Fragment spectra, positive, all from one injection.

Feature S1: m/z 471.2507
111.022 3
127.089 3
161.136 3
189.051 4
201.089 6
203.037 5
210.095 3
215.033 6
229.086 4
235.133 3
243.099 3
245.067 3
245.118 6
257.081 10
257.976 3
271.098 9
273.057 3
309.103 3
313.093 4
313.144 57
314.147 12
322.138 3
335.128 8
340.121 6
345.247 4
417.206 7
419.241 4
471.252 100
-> Tentative composition C29H36NaO4+. This ion alone may not settle the call. Estimated probability 0.76. Elutes at 10.9 min.

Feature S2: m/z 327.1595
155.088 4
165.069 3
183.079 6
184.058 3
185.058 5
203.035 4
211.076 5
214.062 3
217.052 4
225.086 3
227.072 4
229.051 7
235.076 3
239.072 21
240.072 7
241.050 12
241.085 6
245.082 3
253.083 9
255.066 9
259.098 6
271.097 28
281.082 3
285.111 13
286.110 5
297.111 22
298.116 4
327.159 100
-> Ion formula C20H23O4+; adduct and structure open. A better scan would help confirm this. Elutes at 10.7 min.

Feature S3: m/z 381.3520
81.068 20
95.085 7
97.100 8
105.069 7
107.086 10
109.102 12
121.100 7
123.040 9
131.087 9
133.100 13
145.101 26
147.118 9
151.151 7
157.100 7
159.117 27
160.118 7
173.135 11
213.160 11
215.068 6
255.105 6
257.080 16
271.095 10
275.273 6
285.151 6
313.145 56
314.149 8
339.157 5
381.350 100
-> Tentative composition C28H45+. A better scan would help confirm this. Elutes at 10.8 min.

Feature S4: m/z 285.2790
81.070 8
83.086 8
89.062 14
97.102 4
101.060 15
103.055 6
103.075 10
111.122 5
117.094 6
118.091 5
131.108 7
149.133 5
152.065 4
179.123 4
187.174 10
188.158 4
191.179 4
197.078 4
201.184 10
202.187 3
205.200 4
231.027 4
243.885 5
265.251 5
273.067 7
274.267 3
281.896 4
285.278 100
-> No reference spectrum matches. Formula: undetermined. By mass alone: 101.060 C5H9O2+, 83.086 C6H11+. Elutes at 10.9 min.

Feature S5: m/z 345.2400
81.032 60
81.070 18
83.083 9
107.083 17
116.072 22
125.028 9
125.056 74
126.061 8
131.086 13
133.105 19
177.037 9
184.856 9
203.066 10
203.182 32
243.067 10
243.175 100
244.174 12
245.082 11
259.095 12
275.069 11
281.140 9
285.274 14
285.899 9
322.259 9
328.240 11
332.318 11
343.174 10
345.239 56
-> Assigned ions: 243.175 C17H23O+, 131.086 C10H11+, 125.056 C5H10NaO2+, 81.070 C6H9+. Tentative composition C20H34NaO3+. Elutes at 10.9 min.

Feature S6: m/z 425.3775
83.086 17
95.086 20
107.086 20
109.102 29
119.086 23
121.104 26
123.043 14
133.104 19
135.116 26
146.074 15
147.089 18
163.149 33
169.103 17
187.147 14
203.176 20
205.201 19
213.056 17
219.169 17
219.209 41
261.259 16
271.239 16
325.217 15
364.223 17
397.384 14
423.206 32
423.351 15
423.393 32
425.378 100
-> Fragment formulas: 163.149 C12H19+, 109.102 C8H13+. Tentative composition C30H49O+. Some main peaks are unassigned, so the spectrum may be mixed. Elutes at 10.8 min.

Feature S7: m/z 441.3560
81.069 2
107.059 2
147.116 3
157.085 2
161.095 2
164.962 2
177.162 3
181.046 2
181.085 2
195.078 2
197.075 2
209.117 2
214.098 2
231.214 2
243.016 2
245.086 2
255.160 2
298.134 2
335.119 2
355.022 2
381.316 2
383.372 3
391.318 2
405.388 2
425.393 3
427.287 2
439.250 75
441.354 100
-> Tentative composition C24H50NaO5+. This ion alone may not settle the call. Elutes at 10.6 min.

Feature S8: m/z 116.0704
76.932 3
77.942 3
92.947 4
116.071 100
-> Tentative composition C5H10NO2+. Elutes at 10.8 min.

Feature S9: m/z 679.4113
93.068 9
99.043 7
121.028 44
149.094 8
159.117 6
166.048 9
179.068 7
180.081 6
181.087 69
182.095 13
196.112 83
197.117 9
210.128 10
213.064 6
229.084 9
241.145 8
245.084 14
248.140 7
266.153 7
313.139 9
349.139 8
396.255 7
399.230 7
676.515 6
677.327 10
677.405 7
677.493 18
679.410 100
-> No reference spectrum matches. Formula: undetermined. By mass alone: 159.117 C12H15+. Elutes at 10.9 min.

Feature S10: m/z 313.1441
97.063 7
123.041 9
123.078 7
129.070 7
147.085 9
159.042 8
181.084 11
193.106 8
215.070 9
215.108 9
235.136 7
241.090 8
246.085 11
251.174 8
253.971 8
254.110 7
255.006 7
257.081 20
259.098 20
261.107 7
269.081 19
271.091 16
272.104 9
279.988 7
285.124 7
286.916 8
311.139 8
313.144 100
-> Ion formula C19H21O4+; adduct and structure open. A better scan would help confirm this. Elutes at 11.0 min.

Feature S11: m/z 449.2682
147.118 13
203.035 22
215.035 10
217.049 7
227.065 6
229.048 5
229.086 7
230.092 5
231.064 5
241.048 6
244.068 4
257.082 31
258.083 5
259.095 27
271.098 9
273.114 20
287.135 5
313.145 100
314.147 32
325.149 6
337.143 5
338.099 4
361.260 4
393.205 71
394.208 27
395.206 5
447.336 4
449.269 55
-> Tentative composition C29H37O4+. A better scan would help confirm this. Estimated probability 0.80. Elutes at 10.9 min.

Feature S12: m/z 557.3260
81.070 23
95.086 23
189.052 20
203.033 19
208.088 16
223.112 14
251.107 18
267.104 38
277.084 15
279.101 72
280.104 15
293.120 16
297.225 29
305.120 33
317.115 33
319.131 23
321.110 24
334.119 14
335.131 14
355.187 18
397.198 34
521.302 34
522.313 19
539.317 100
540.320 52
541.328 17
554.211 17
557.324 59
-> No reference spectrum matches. Formula: undetermined. By mass alone: 95.086 C7H11+, 81.070 C6H9+. Elutes at 10.7 min.

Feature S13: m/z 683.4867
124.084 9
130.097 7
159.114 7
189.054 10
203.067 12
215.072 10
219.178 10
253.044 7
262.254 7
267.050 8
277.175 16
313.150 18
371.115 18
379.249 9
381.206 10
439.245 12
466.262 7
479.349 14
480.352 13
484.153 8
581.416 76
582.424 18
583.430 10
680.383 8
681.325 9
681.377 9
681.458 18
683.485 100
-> Main product ions: 581.416 C35H58NaO5+, 479.349 C30H48NaO3+, 439.245 C25H36NaO5+, 267.050 C12H11O7+, 203.067 C10H12NaO3+, 189.054 C11H9O3+. Tentative composition C40H68NaO7+. Elutes at 10.7 min.

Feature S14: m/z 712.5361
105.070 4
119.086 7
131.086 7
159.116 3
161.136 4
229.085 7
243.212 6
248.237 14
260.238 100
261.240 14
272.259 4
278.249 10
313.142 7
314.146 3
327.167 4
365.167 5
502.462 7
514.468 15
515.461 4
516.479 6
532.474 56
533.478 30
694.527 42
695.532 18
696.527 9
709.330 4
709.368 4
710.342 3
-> Fragments: 694.527 C40H72NO8+, 533.478 C31H65O6+, 532.474 C34H62NO3+, 260.238 C18H30N+, 248.237 C17H30N+, 119.086 C9H11+. Tentatively the lipid HexCer 34:3;O3 (C40H73NO9, [M+H]+). Estimated probability 0.57. Elutes at 10.9 min.

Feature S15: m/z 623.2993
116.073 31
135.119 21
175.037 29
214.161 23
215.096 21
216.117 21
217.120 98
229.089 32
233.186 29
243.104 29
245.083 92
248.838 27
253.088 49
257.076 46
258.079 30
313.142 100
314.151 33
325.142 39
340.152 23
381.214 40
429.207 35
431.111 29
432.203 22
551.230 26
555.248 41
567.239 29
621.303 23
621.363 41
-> Ion formula C39H43O7+; adduct and structure open. A better scan would help confirm this. Elutes at 10.9 min.

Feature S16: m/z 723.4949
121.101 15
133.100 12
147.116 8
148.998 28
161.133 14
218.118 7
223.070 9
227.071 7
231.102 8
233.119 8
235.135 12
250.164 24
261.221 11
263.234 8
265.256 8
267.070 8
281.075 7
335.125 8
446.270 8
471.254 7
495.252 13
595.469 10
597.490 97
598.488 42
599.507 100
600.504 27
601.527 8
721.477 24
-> Tentative composition C41H72O8P+. A better scan would help confirm this. Elutes at 10.8 min.

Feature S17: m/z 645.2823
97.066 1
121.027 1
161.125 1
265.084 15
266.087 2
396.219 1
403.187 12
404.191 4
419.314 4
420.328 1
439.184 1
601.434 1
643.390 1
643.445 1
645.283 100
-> Ion C39H42NaO7+, likely [M+Na]+ of C39H42O7; structure open. A better scan would help confirm this. Estimated probability 0.87. Elutes at 11.0 min.

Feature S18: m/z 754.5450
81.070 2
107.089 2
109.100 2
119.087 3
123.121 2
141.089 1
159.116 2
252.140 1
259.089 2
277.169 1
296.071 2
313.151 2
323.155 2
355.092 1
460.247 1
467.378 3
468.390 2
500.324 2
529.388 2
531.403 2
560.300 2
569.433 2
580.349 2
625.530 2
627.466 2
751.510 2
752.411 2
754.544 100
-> Tentative composition C40H77NNaO10+. A better scan would help confirm this. Elutes at 11.0 min.

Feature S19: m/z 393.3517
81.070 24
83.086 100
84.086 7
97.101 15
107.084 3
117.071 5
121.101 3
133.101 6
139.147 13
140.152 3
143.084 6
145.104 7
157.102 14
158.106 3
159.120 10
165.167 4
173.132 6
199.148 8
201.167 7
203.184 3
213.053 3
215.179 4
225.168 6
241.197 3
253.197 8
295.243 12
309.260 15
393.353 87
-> Tentative composition C29H45+. Estimated probability 0.68. Elutes at 11.0 min.
Chance of each structure for C29H48O2 [M+H-2H2O]+: 7alpha-Hydroxystigmasterol, CCC(C=CC(C)C1CCC2C3C(O)C=C4CC(O)CCC4(C)C3CCC12C)C(C)C 0.24; CCC(C=CC(C)C1CCC2C3CC=C4CC(O)CC(O)C4(C)C3CCC12C)C(C)C 0.11; CCC(C=CC(C)C1CCC2C3CC=C4CC(O)CCC4(C)C3(O)CCC12C)C(C)C 0.03; none of these 0.62

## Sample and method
Source: Citrus sinensis
Mass spectrometer: maXis 4G
Study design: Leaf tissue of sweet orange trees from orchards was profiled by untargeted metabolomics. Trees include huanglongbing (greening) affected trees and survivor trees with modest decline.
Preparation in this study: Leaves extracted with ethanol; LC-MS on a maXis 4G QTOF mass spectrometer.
Extract: ethanol
Material: leaf
Method: maXis 4G LC-MS
Study: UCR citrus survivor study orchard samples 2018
